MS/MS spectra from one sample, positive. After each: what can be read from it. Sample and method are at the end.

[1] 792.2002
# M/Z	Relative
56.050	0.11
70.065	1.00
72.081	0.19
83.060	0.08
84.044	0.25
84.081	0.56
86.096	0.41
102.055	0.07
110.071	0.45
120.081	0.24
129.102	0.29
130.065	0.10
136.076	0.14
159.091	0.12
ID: By mass alone: 159.091 C10H11N2+, 136.076 C8H10NO+, 130.065 C9H8N+, 129.102 C6H13N2O+, 120.081 C8H10N+, 110.071 C5H8N3+, 102.055 C4H8NO2+, 86.096 C5H12N+, 84.081 C5H10N+, 84.044 C4H6NO+, 83.060 C4H7N2+, 72.081 C4H10N+, 70.065 C4H8N+, 56.050 C3H6N+. Elutes at 293 s.

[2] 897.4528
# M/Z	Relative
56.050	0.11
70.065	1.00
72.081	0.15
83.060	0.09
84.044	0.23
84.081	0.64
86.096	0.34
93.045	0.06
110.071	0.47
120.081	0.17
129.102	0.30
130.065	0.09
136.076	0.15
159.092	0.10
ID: By mass alone: 159.092 C10H11N2+, 136.076 C8H10NO+, 130.065 C9H8N+, 129.102 C6H13N2O+, 120.081 C8H10N+, 110.071 C5H8N3+, 93.045 C5H5N2+, 86.096 C5H12N+, 84.081 C5H10N+, 84.044 C4H6NO+, 83.060 C4H7N2+, 72.081 C4H10N+, 70.065 C4H8N+, 56.050 C3H6N+. Elutes at 293 s.

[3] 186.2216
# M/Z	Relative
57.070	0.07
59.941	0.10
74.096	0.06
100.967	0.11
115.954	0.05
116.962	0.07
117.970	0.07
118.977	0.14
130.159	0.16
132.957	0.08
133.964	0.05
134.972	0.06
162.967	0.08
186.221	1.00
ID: Ion formula C12H28N+; adduct and structure open. Elutes at 293 s.

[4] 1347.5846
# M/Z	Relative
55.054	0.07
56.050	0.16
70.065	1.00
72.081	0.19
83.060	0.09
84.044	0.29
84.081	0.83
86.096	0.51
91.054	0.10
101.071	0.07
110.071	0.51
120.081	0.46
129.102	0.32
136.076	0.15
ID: By mass alone: 136.076 C8H10NO+, 129.102 C6H13N2O+, 120.081 C8H10N+, 110.071 C5H8N3+, 101.071 C4H9N2O+, 91.054 C7H7+, 86.096 C5H12N+, 84.081 C5H10N+, 84.044 C4H6NO+, 83.060 C4H7N2+, 72.081 C4H10N+, 70.065 C4H8N+, 56.050 C3H6N+, 55.054 C4H7+. Elutes at 293 s.

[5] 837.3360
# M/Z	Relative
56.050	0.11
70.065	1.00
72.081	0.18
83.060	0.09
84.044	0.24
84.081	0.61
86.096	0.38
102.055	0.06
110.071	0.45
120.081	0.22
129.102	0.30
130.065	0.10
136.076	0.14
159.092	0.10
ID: By mass alone: 159.092 C10H11N2+, 136.076 C8H10NO+, 130.065 C9H8N+, 129.102 C6H13N2O+, 120.081 C8H10N+, 110.071 C5H8N3+, 102.055 C4H8NO2+, 86.096 C5H12N+, 84.081 C5H10N+, 84.044 C4H6NO+, 83.060 C4H7N2+, 72.081 C4H10N+, 70.065 C4H8N+, 56.050 C3H6N+. Elutes at 293 s.

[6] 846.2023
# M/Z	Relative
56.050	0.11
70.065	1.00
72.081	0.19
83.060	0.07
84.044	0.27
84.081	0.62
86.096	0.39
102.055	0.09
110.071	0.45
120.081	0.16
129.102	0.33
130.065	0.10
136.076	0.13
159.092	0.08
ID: By mass alone: 159.092 C10H11N2+, 136.076 C8H10NO+, 130.065 C9H8N+, 129.102 C6H13N2O+, 120.081 C8H10N+, 110.071 C5H8N3+, 102.055 C4H8NO2+, 86.096 C5H12N+, 84.081 C5H10N+, 84.044 C4H6NO+, 83.060 C4H7N2+, 72.081 C4H10N+, 70.065 C4H8N+, 56.050 C3H6N+. Elutes at 293 s.

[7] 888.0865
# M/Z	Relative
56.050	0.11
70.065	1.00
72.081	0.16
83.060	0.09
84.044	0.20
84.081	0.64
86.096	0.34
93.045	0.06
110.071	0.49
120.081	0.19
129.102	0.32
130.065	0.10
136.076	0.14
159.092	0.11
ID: By mass alone: 159.092 C10H11N2+, 136.076 C8H10NO+, 130.065 C9H8N+, 129.102 C6H13N2O+, 120.081 C8H10N+, 110.071 C5H8N3+, 93.045 C5H5N2+, 86.096 C5H12N+, 84.081 C5H10N+, 84.044 C4H6NO+, 83.060 C4H7N2+, 72.081 C4H10N+, 70.065 C4H8N+, 56.050 C3H6N+. Elutes at 294 s.

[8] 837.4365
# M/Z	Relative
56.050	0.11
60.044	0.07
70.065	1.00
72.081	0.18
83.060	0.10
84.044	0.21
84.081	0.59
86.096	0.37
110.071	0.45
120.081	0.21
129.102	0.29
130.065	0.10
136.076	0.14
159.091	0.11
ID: By mass alone: 159.091 C10H11N2+, 136.076 C8H10NO+, 130.065 C9H8N+, 129.102 C6H13N2O+, 120.081 C8H10N+, 110.071 C5H8N3+, 86.096 C5H12N+, 84.081 C5H10N+, 84.044 C4H6NO+, 83.060 C4H7N2+, 72.081 C4H10N+, 70.065 C4H8N+, 60.044 C2H6NO+, 56.050 C3H6N+. Elutes at 294 s.

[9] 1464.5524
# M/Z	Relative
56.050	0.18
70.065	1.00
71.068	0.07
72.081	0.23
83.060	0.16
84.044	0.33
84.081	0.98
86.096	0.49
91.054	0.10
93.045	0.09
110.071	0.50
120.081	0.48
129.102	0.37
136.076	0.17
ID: By mass alone: 136.076 C8H10NO+, 129.102 C6H13N2O+, 120.081 C8H10N+, 110.071 C5H8N3+, 93.045 C5H5N2+, 91.054 C7H7+, 86.096 C5H12N+, 84.081 C5H10N+, 84.044 C4H6NO+, 83.060 C4H7N2+, 72.081 C4H10N+, 70.065 C4H8N+, 56.050 C3H6N+. Elutes at 294 s.

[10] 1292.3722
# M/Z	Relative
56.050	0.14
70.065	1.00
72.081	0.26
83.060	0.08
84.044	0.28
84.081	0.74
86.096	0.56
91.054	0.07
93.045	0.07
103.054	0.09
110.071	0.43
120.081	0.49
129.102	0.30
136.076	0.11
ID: By mass alone: 136.076 C8H10NO+, 129.102 C6H13N2O+, 120.081 C8H10N+, 110.071 C5H8N3+, 103.054 C8H7+, 93.045 C5H5N2+, 91.054 C7H7+, 86.096 C5H12N+, 84.081 C5H10N+, 84.044 C4H6NO+, 83.060 C4H7N2+, 72.081 C4H10N+, 70.065 C4H8N+, 56.050 C3H6N+. Elutes at 294 s.

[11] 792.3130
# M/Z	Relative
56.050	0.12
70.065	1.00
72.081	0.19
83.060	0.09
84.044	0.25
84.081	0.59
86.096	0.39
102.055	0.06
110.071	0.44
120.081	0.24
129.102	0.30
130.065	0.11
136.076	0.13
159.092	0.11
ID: By mass alone: 159.092 C10H11N2+, 136.076 C8H10NO+, 130.065 C9H8N+, 129.102 C6H13N2O+, 120.081 C8H10N+, 110.071 C5H8N3+, 102.055 C4H8NO2+, 86.096 C5H12N+, 84.081 C5H10N+, 84.044 C4H6NO+, 83.060 C4H7N2+, 72.081 C4H10N+, 70.065 C4H8N+, 56.050 C3H6N+. Elutes at 294 s.

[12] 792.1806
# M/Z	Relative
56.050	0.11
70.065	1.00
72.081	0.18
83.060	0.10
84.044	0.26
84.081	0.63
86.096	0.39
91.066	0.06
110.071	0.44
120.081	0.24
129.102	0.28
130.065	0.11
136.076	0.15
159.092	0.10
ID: By mass alone: 159.092 C10H11N2+, 136.076 C8H10NO+, 130.065 C9H8N+, 129.102 C6H13N2O+, 120.081 C8H10N+, 110.071 C5H8N3+, 86.096 C5H12N+, 84.081 C5H10N+, 84.044 C4H6NO+, 83.060 C4H7N2+, 72.081 C4H10N+, 70.065 C4H8N+, 56.050 C3H6N+. Elutes at 294 s.

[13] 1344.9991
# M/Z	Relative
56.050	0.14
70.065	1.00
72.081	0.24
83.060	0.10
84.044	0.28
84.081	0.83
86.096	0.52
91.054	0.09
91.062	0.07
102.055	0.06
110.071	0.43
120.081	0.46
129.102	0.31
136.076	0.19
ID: By mass alone: 136.076 C8H10NO+, 129.102 C6H13N2O+, 120.081 C8H10N+, 110.071 C5H8N3+, 102.055 C4H8NO2+, 91.054 C7H7+, 86.096 C5H12N+, 84.081 C5H10N+, 84.044 C4H6NO+, 83.060 C4H7N2+, 72.081 C4H10N+, 70.065 C4H8N+, 56.050 C3H6N+. Elutes at 295 s.

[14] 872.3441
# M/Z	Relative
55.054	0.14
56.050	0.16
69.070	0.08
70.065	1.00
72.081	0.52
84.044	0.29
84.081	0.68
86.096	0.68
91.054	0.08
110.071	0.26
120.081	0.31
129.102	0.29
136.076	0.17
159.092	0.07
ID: By mass alone: 159.092 C10H11N2+, 136.076 C8H10NO+, 129.102 C6H13N2O+, 120.081 C8H10N+, 110.071 C5H8N3+, 91.054 C7H7+, 86.096 C5H12N+, 84.081 C5H10N+, 84.044 C4H6NO+, 72.081 C4H10N+, 70.065 C4H8N+, 69.070 C5H9+, 56.050 C3H6N+, 55.054 C4H7+. Elutes at 295 s.

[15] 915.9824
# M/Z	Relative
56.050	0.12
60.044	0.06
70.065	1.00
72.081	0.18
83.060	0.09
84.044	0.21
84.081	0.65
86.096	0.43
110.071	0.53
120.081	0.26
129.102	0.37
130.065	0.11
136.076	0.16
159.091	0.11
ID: By mass alone: 159.091 C10H11N2+, 136.076 C8H10NO+, 130.065 C9H8N+, 129.102 C6H13N2O+, 120.081 C8H10N+, 110.071 C5H8N3+, 86.096 C5H12N+, 84.081 C5H10N+, 84.044 C4H6NO+, 83.060 C4H7N2+, 72.081 C4H10N+, 70.065 C4H8N+, 60.044 C2H6NO+, 56.050 C3H6N+. Elutes at 295 s.

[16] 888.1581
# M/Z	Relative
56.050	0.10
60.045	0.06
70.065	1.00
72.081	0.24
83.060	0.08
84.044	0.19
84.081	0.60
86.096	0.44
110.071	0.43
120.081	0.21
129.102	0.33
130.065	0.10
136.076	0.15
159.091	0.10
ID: By mass alone: 159.091 C10H11N2+, 136.076 C8H10NO+, 130.065 C9H8N+, 129.102 C6H13N2O+, 120.081 C8H10N+, 110.071 C5H8N3+, 86.096 C5H12N+, 84.081 C5H10N+, 84.044 C4H6NO+, 83.060 C4H7N2+, 72.081 C4H10N+, 70.065 C4H8N+, 60.045 C2H6NO+, 56.050 C3H6N+. Elutes at 295 s.

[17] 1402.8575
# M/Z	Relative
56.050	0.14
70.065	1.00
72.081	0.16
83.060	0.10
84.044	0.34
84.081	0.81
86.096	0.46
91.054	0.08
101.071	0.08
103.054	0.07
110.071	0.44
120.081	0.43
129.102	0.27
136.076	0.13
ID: Ion formula probably C72H114N13O15+. The selected precursor is its M+2 isotope peak. Elutes at 295 s.

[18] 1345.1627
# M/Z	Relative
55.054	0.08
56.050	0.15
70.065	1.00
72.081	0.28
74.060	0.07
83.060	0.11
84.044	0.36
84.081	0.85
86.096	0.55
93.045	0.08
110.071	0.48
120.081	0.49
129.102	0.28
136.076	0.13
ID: By mass alone: 136.076 C8H10NO+, 129.102 C6H13N2O+, 120.081 C8H10N+, 110.071 C5H8N3+, 93.045 C5H5N2+, 86.096 C5H12N+, 84.081 C5H10N+, 84.044 C4H6NO+, 83.060 C4H7N2+, 74.060 C3H8NO+, 72.081 C4H10N+, 70.065 C4H8N+, 56.050 C3H6N+, 55.054 C4H7+. Elutes at 296 s.

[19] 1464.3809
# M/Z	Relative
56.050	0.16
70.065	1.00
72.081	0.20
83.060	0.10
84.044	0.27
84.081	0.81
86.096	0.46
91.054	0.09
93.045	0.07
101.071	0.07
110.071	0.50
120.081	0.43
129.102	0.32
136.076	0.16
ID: By mass alone: 136.076 C8H10NO+, 129.102 C6H13N2O+, 120.081 C8H10N+, 110.071 C5H8N3+, 101.071 C4H9N2O+, 93.045 C5H5N2+, 91.054 C7H7+, 86.096 C5H12N+, 84.081 C5H10N+, 84.044 C4H6NO+, 83.060 C4H7N2+, 72.081 C4H10N+, 70.065 C4H8N+, 56.050 C3H6N+. Elutes at 296 s.

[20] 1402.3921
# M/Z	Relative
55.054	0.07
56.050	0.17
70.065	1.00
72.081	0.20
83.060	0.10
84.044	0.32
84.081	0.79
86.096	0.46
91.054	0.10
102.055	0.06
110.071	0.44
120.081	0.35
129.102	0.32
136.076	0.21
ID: By mass alone: 136.076 C8H10NO+, 129.102 C6H13N2O+, 120.081 C8H10N+, 110.071 C5H8N3+, 102.055 C4H8NO2+, 91.054 C7H7+, 86.096 C5H12N+, 84.081 C5H10N+, 84.044 C4H6NO+, 83.060 C4H7N2+, 72.081 C4H10N+, 70.065 C4H8N+, 56.050 C3H6N+, 55.054 C4H7+. Elutes at 297 s.

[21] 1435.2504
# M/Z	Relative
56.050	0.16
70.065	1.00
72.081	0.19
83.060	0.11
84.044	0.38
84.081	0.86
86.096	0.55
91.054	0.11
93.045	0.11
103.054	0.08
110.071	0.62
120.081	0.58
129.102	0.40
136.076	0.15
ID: By mass alone: 136.076 C8H10NO+, 129.102 C6H13N2O+, 120.081 C8H10N+, 110.071 C5H8N3+, 103.054 C8H7+, 93.045 C5H5N2+, 91.054 C7H7+, 86.096 C5H12N+, 84.081 C5H10N+, 84.044 C4H6NO+, 83.060 C4H7N2+, 72.081 C4H10N+, 70.065 C4H8N+, 56.050 C3H6N+. Elutes at 297 s.

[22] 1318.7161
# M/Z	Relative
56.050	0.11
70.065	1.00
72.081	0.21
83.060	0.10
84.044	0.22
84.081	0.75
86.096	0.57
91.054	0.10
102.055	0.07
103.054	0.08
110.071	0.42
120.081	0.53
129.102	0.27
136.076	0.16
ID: By mass alone: 136.076 C8H10NO+, 129.102 C6H13N2O+, 120.081 C8H10N+, 110.071 C5H8N3+, 103.054 C8H7+, 102.055 C4H8NO2+, 91.054 C7H7+, 86.096 C5H12N+, 84.081 C5H10N+, 84.044 C4H6NO+, 83.060 C4H7N2+, 72.081 C4H10N+, 70.065 C4H8N+, 56.050 C3H6N+. Elutes at 297 s.

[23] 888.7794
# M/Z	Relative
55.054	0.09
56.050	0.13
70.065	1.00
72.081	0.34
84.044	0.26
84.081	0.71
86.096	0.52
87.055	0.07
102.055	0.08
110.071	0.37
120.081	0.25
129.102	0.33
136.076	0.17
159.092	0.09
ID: By mass alone: 136.076 C8H10NO+, 129.102 C6H13N2O+, 120.081 C8H10N+, 110.071 C5H8N3+, 102.055 C4H8NO2+, 87.055 C3H7N2O+, 86.096 C5H12N+, 84.081 C5H10N+, 84.044 C4H6NO+, 72.081 C4H10N+, 70.065 C4H8N+, 56.050 C3H6N+, 55.054 C4H7+. Elutes at 297 s.

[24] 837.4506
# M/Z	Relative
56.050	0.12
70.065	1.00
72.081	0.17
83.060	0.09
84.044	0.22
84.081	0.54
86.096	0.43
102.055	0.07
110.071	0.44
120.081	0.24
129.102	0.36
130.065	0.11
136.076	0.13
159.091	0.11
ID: By mass alone: 159.091 C10H11N2+, 136.076 C8H10NO+, 130.065 C9H8N+, 129.102 C6H13N2O+, 120.081 C8H10N+, 110.071 C5H8N3+, 102.055 C4H8NO2+, 86.096 C5H12N+, 84.081 C5H10N+, 84.044 C4H6NO+, 83.060 C4H7N2+, 72.081 C4H10N+, 70.065 C4H8N+, 56.050 C3H6N+. Elutes at 297 s.

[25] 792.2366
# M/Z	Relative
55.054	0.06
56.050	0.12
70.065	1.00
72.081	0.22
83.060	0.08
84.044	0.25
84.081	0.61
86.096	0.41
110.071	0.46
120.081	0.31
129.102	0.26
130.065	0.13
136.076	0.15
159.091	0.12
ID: By mass alone: 159.091 C10H11N2+, 136.076 C8H10NO+, 130.065 C9H8N+, 129.102 C6H13N2O+, 120.081 C8H10N+, 110.071 C5H8N3+, 86.096 C5H12N+, 84.081 C5H10N+, 84.044 C4H6NO+, 83.060 C4H7N2+, 72.081 C4H10N+, 70.065 C4H8N+, 56.050 C3H6N+, 55.054 C4H7+. Elutes at 297 s.

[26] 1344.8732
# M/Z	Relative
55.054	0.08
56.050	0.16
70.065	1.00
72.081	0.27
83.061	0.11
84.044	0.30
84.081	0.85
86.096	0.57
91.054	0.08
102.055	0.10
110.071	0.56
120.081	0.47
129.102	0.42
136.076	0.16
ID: By mass alone: 136.076 C8H10NO+, 129.102 C6H13N2O+, 120.081 C8H10N+, 110.071 C5H8N3+, 102.055 C4H8NO2+, 91.054 C7H7+, 86.096 C5H12N+, 84.081 C5H10N+, 84.044 C4H6NO+, 83.061 C4H7N2+, 72.081 C4H10N+, 70.065 C4H8N+, 56.050 C3H6N+, 55.054 C4H7+. Elutes at 297 s.

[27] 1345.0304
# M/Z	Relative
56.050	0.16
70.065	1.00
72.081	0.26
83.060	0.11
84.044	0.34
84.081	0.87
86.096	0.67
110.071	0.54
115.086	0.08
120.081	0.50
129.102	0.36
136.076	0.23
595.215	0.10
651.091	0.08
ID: By mass alone: 136.076 C8H10NO+, 129.102 C6H13N2O+, 120.081 C8H10N+, 115.086 C5H11N2O+, 110.071 C5H8N3+, 86.096 C5H12N+, 84.081 C5H10N+, 84.044 C4H6NO+, 83.060 C4H7N2+, 72.081 C4H10N+, 70.065 C4H8N+, 56.050 C3H6N+. Elutes at 297 s.

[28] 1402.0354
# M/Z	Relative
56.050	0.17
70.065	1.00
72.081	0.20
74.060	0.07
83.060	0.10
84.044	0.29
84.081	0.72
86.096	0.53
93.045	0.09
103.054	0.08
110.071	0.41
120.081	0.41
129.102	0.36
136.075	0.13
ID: By mass alone: 136.075 C8H10NO+, 129.102 C6H13N2O+, 120.081 C8H10N+, 110.071 C5H8N3+, 103.054 C8H7+, 93.045 C5H5N2+, 86.096 C5H12N+, 84.081 C5H10N+, 84.044 C4H6NO+, 83.060 C4H7N2+, 74.060 C3H8NO+, 72.081 C4H10N+, 70.065 C4H8N+, 56.050 C3H6N+. Elutes at 298 s.

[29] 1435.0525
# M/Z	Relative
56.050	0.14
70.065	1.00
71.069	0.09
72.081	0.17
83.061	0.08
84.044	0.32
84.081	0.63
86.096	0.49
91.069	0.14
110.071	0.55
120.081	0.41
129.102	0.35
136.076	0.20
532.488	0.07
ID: By mass alone: 136.076 C8H10NO+, 129.102 C6H13N2O+, 120.081 C8H10N+, 110.071 C5H8N3+, 86.096 C5H12N+, 84.081 C5H10N+, 84.044 C4H6NO+, 83.061 C4H7N2+, 72.081 C4H10N+, 70.065 C4H8N+, 56.050 C3H6N+. Elutes at 298 s.

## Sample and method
Organism: Mus musculus
Acquired on: Q Exactive
Extract: 70% methanol
Material: liver
Genotype: wild type
Data set: BAAT knockout mouse metabolome
